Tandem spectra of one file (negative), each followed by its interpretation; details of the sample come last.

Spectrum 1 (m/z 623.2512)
61.988  5
198.056  8 (C12H8NO2-)
217.099  5 (C12H13N2O2-)
226.051  4
237.140  4 (C16H17N2-)
239.059  4
239.155  4 (C16H19N2-)
240.066  6
343.108  6 (C21H15N2O3-)
431.226  4
443.226  4
445.205  6
461.236  36 (C30H29N4O-)
478.212  8
479.250  4
481.227  5
489.196  4
503.246  100
504.217  9
505.224  9
523.235  11 (C31H31N4O4-)
537.251  97 (C32H33N4O4- (loss of C3H2O3))
538.253  11
547.236  67 (C33H31N4O4- (loss of C2H4O3))
548.236  8
579.265  7
591.225  16 (C34H31N4O6- (loss of CH4O))
623.256  14 (precursor)
What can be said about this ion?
Ion formula probably C35H35N4O7-. Confidence 0.59. Collision energy 27.5.

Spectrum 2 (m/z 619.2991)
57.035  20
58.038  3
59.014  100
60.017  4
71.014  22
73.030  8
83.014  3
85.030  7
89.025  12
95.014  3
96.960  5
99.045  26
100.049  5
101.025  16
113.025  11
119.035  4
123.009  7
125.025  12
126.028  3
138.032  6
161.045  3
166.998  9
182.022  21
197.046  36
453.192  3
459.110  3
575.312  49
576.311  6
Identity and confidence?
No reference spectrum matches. Formula: undetermined. By mass alone: 125.025 C6H5O3-, 113.025 C5H5O3-, 101.025 C4H5O3-, 99.045 C5H7O2-, 89.025 C3H5O3-, 85.030 C4H5O2-, 73.030 C3H5O2-, 71.014 C3H3O2-, 59.014 C2H3O2-, 57.035 C3H5O-. Collision energy 27.5.

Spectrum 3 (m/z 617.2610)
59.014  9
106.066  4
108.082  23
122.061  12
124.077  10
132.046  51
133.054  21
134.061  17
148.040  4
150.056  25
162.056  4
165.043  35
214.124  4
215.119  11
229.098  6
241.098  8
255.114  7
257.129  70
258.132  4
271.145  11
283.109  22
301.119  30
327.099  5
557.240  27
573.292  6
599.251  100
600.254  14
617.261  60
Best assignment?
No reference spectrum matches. Ranked ion formulas (unconfirmed): C33H37N4O8-, score 0.13. Losses from the precursor: H2O to 599.251, C2H4O2 to 557.240. By mass alone: 150.056 C8H8NO2-, 124.077 C7H10NO-, 122.061 C7H8NO-, 108.082 C7H10N-, 59.014 C2H3O2-. Collision energy 27.5.

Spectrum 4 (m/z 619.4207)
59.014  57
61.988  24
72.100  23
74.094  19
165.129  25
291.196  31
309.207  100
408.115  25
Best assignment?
The ion at 309.207 would be the monomer if this is a proton-bound dimer. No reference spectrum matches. Formula: undetermined. By mass alone: 165.129 C11H17O-, 59.014 C2H3O2-. Collision energy 27.5.

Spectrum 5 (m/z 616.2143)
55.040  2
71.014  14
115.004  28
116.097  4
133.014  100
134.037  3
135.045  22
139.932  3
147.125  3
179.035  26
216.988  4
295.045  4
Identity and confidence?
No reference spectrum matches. Ranked ion formulas (unconfirmed): C29H34N3O12-, score 0.09. By mass alone: 115.004 C4H3O4-, 71.014 C3H3O2-. Collision energy 27.5.

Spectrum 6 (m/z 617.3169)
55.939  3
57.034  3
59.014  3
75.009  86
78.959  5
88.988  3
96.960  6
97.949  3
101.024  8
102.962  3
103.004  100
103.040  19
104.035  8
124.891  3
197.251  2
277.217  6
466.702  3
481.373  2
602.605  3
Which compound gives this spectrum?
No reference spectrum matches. Ranked ion formulas (unconfirmed): C35H45N4O4S-, score 0.17. By mass alone: 104.035 C3H6NO3-, 103.040 C4H7O3-, 103.004 C3H3O4-, 101.024 C4H5O3-, 75.009 C2H3O3-. Collision energy 27.5.

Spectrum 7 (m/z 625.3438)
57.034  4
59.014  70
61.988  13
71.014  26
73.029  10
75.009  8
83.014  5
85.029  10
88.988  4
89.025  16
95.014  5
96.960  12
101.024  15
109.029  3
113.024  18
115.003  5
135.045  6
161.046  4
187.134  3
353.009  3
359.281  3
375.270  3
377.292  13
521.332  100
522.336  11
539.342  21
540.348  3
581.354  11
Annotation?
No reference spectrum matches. Ranked ion formulas (unconfirmed): C33H53O9S-, score 0.17. Losses from the precursor: CO2 to 581.354. By mass alone: 113.024 C5H5O3-, 101.024 C4H5O3-, 89.025 C3H5O3-, 85.029 C4H5O2-, 83.014 C4H3O2-, 75.009 C2H3O3-, 73.029 C3H5O2-, 71.014 C3H3O2-, 59.014 C2H3O2-. Often a marker: 113.024 (hexuronic acid or hexose fragment), 89.025 (lactate); isomers are possible. Collision energy 27.5.

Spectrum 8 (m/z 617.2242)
59.014  100 (C2H3O2-)
71.014  3
117.035  3
173.024  2
201.019  90
202.023  2
211.040  3
227.071  9 (C14H11O3-)
Which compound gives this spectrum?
Ion formula probably C31H37O13-. Confidence 0.61. Collision energy 27.5.

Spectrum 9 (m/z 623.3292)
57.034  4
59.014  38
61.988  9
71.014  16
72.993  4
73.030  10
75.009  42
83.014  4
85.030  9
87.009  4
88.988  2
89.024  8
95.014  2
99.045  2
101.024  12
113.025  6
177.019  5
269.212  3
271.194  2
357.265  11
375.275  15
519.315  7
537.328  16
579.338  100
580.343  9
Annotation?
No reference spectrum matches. Formula: undetermined. By mass alone: 113.025 C5H5O3-, 101.024 C4H5O3-, 89.024 C3H5O3-, 85.030 C4H5O2-, 75.009 C2H3O3-, 73.030 C3H5O2-, 71.014 C3H3O2-, 59.014 C2H3O2-. Collision energy 27.5.

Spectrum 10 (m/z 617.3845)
117.035  29 (C8H5O-)
119.050  7 (C8H7O-)
145.030  96 (C9H5O2-)
146.033  2
617.384  100 (precursor)
Annotation?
[M-H]- of C39H54O6; a weak lead is 3-O-E-p-coumaroyl alphitolic acid, C=C(C)C1CCC2(C(=O)O)CCC3(C)C(CCC4C5(C)CC(O)C(OC(=O)C=Cc6ccc(O)cc6)C(C)(C)C5CCC43C)C12 or something close to it. Likely class: Prenol lipids. Confidence 0.66. Collision energy 27.5.
Chance of each structure for C39H54O6 [M-H]-: 3-O-cis-Coumaroylmaslinic acid, CC1(C)CCC2(C(=O)O)CCC3(C)C(=CCC4C5(C)CC(O)C(OC(=O)C=Cc6ccc(O)cc6)C(C)(C)C5CCC43C)C2C1 0.10; CC1CCC2(C(=O)O)CCC3(C)C(=CCC4C5(C)CC(O)C(OC(=O)C=Cc6ccc(O)cc6)C(C)(C)C5CCC43C)C2C1C 0.05; 3-O-E-p-coumaroyl alphitolic acid, C=C(C)C1CCC2(C(=O)O)CCC3(C)C(CCC4C5(C)CC(O)C(OC(=O)C=Cc6ccc(O)cc6)C(C)(C)C5CCC43C)C12 0.05; CC1CC(C(=O)O)C2CCC3(C)C(=CCC4C5(C)CC(O)C(OC(=O)C=Cc6ccc(O)cc6)C(C)(C)C5CCC43C)C2C1C 0.04; none of these 0.76

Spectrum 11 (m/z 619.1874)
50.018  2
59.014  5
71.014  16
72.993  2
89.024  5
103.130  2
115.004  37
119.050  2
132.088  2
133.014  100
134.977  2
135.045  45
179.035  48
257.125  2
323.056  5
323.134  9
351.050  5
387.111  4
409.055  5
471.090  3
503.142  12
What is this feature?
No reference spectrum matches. Ranked ion formulas (unconfirmed): C31H31N4O8S-, score 0.11. By mass alone: 115.004 C4H3O4-, 89.024 C3H5O3-, 71.014 C3H3O2-. Collision energy 27.5.

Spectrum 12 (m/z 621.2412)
57.034  13 (C3H5O-)
59.014  49 (C2H3O2-)
60.993  20 (CHO3-)
71.014  9 (C3H3O2-)
85.029  3
88.988  100 (C2HO4-)
89.024  4 (C3H5O3-)
99.045  22 (C5H7O2-)
101.024  5 (C4H5O3-)
103.041  2
113.025  3
125.025  11 (C6H5O3-)
153.092  4 (C9H13O2-)
161.046  3
175.003  3
225.149  8 (C13H21O3-)
293.045  9 (C17H9O5-)
294.049  7
295.052  8 (C6H15O13-)
312.027  4
312.059  3
339.122  3
369.189  3
387.198  3
429.212  7
457.104  8
531.243  11
561.148  5
Which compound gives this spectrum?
Ion formula probably C27H41O16-. Confidence 0.61. Collision energy 27.5.

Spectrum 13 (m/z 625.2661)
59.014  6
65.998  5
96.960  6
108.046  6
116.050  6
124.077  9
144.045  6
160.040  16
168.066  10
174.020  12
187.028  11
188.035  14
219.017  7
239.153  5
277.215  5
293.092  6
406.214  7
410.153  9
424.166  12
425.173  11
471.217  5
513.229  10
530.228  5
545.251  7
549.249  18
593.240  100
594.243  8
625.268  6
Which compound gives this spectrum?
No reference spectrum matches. Formula: undetermined. Losses from the precursor: CH4O to 593.240. By mass alone: 168.066 C8H10NO3-, 124.077 C7H10NO-, 116.050 C8H6N-, 108.046 C6H6NO-, 59.014 C2H3O2-. Collision energy 27.5.

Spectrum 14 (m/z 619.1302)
61.988  6
71.014  22 (C3H3O2-)
78.914  4
91.080  4
96.960  9
115.004  34 (C4H3O4-)
119.050  53 (C8H7O-)
133.014  88 (C4H5O5-)
135.045  28 (C8H7O2-)
163.040  100 (C9H7O3-)
177.019  94 (C9H5O4-)
179.035  31 (C9H7O4-)
279.051  5 (C13H11O7-)
339.071  33
375.879  4
503.142  6
581.203  5
587.116  5
What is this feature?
Ion C28H27O16-, likely [M-H]- of C28H28O16; structure open. Confidence 0.70. Collision energy 27.5.

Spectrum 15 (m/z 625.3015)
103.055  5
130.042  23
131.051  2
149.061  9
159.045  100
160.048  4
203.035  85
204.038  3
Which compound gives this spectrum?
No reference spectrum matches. Ranked ion formulas (unconfirmed): C35H45O10-, score 0.87. Top candidate: [M-H]- of C35H46O10. Assuming C35H45O10-: peaks explained: 203.035 C11H7O4-, 159.045 C10H7O2-, 149.061 C9H9O2-, 103.055 C8H7-. Collision energy 27.5.

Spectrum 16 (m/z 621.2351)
116.929  12
443.187  7
444.197  8 (C31H26NO2-)
458.217  8
459.225  17
471.175  7
474.216  14
485.197  10 (C30H29O6-)
486.206  33
488.183  16 (C27H26N3O6-)
489.187  66 (C34H23N3O-•)
490.190  9
501.229  100
502.234  13
503.210  7 (C31H27N4O3-)
516.179  19 (C28H26N3O7-)
518.232  30
527.208  7
533.258  54 (C33H33N4O3- (loss of C2O4))
545.219  70 (C33H29N4O4- (loss of C2H4O3))
546.220  8
548.206  83 (C32H28N4O5-•)
549.203  11 (C33H29N2O6- (loss of C2H4N2O))
559.233  13
561.213  8
562.222  21 (C33H30N4O5-•)
577.245  16 (C34H33N4O5- (loss of CO2))
621.234  71 (precursor)
Best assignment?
Ion C35H33N4O7-, likely [M-H]- of C35H34N4O7; structure open. Likely class: Tetrapyrroles and derivatives. Confidence 0.96. Collision energy 27.5.

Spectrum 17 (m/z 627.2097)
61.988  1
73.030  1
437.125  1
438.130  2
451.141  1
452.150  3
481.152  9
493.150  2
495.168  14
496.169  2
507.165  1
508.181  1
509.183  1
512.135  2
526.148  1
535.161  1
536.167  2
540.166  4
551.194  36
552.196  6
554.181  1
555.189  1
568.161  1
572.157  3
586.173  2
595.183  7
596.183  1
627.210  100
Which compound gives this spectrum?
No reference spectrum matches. Ranked ion formulas (unconfirmed): C33H31N4O9-, score 0.10. Losses from the precursor: C5H8O4 to 495.168, C6H10O4 to 481.152. Collision energy 27.5.

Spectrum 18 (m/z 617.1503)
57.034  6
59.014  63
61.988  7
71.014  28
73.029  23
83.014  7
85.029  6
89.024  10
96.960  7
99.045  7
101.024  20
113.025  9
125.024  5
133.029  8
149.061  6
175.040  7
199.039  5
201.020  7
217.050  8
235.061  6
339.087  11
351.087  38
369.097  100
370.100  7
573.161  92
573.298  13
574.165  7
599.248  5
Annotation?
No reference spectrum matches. Formula: undetermined. Losses from the precursor: CO2 to 573.161. By mass alone: 125.024 C6H5O3-, 113.025 C5H5O3-, 101.024 C4H5O3-, 99.045 C5H7O2-, 89.024 C3H5O3-, 85.029 C4H5O2-, 83.014 C4H3O2-, 73.029 C3H5O2-, 71.014 C3H3O2-, 59.014 C2H3O2-, 57.034 C3H5O-. Collision energy 27.5.

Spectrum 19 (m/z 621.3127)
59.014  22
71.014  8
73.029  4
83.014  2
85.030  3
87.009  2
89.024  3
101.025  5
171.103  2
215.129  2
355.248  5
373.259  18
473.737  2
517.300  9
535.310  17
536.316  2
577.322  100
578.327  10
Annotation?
Ion C29H49O14-, likely [M-H]- of C29H50O14; structure open. Collision energy 27.5.

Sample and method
Species named by the depositors: Ficus carica
MS platform: Q Exactive
Study: Reference metabolome of Ficus carica, several tissues, redundant spectra removed
